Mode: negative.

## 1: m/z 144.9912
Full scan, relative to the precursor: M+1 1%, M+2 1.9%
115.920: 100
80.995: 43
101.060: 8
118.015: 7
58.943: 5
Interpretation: Tentative composition C3HF4O2-. Much of the strong signal is not assigned to this ion. Retention 9.9 min. CE 30.

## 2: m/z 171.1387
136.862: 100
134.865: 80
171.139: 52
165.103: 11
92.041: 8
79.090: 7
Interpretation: Tentative composition C10H19O2-. A better scan would help confirm this. Much of the strong signal is not assigned to this ion. The spectrum may be mixed. Retention 10.0 min. CE 30.

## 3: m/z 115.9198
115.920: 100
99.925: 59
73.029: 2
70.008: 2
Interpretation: Likely inorganic or metal-containing ion. A better scan would help confirm this. Retention 9.9 min. CE 30.

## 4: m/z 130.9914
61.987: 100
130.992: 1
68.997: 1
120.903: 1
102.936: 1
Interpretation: Likely inorganic or metal-containing ion. Retention 10.0 min. CE 30.

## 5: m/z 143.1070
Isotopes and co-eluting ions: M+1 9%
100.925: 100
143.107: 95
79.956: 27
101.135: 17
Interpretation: Likely inorganic or metal-containing ion. A better scan would help confirm this. Retention 9.9 min. CE 30.

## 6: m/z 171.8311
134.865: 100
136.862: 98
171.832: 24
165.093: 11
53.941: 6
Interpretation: Likely inorganic or metal-containing ion. The spectrum may be mixed. Retention 9.9 min. CE 30.

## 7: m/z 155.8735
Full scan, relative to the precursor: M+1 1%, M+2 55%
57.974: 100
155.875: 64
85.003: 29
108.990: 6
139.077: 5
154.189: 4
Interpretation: Likely inorganic or metal-containing ion. A better scan would help confirm this. Retention 9.9 min. CE 30.

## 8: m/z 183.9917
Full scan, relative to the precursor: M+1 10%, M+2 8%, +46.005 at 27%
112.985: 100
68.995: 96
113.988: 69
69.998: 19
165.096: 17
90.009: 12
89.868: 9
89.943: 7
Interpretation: Ion formula C3HF6O2-; adduct and structure open. What was isolated is the M+1 isotope of that ion. Retention 9.9 min. CE 30.

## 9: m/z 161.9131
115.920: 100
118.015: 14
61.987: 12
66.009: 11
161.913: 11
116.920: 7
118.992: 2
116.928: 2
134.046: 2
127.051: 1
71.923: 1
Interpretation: Likely inorganic or metal-containing ion. Retention 9.9 min. CE 30.

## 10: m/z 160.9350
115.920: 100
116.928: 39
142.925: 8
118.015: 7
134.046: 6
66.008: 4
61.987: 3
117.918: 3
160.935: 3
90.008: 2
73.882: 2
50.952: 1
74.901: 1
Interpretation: Likely inorganic or metal-containing ion. Retention 10.0 min. CE 30.

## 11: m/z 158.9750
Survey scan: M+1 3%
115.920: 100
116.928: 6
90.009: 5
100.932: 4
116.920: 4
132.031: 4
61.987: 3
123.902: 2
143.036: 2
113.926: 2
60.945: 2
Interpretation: Likely inorganic or metal-containing ion. Retention 9.9 min. CE 30.

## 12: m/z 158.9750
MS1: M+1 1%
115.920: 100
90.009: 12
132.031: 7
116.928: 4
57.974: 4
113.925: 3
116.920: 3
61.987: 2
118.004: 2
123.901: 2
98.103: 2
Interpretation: Likely inorganic or metal-containing ion. Retention 10.0 min. CE 30.

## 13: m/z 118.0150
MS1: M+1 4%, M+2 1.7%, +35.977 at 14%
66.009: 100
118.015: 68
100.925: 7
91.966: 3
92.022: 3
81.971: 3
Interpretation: Tentative composition C3H4NO4-. A better scan would help confirm this. Retention 10.0 min. CE 30.

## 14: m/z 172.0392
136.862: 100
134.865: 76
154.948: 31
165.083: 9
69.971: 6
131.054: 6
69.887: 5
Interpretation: Likely inorganic or metal-containing ion. The spectrum may be mixed. Retention 9.9 min. CE 30.

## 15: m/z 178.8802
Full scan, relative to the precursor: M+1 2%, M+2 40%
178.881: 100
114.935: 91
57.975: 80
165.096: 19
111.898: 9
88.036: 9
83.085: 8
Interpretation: Likely inorganic or metal-containing ion. Retention 10.0 min. CE 30.

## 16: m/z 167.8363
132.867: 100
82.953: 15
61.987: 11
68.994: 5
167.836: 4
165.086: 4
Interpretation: Likely inorganic or metal-containing ion. Retention 10.0 min. CE 30.

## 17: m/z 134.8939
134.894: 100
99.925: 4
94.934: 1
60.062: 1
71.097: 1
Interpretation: Likely inorganic or metal-containing ion. Retention 9.9 min. CE 30.

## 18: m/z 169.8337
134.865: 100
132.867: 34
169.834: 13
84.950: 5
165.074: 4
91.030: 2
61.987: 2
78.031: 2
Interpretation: Likely inorganic or metal-containing ion. Retention 10.0 min. CE 30.

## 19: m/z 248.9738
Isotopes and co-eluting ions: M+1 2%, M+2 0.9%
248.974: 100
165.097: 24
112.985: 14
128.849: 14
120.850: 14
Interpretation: Likely inorganic or metal-containing ion. Retention 10.0 min. CE 30.

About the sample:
Mass spectrometer: Thermo Q Exactive Orbitrap
Preparation in this study: Cells detached with trypsin, extracted in 80% methanol, sonicated 30 min at 4 C, kept at -20 C for 1 h; supernatant analysed by reversed-phase UHPLC (HSS T3) ESI-MS/MS on Q Exactive, positive and negative mode.
Method: negative mode, reversed phase
Run type: pooled QC
This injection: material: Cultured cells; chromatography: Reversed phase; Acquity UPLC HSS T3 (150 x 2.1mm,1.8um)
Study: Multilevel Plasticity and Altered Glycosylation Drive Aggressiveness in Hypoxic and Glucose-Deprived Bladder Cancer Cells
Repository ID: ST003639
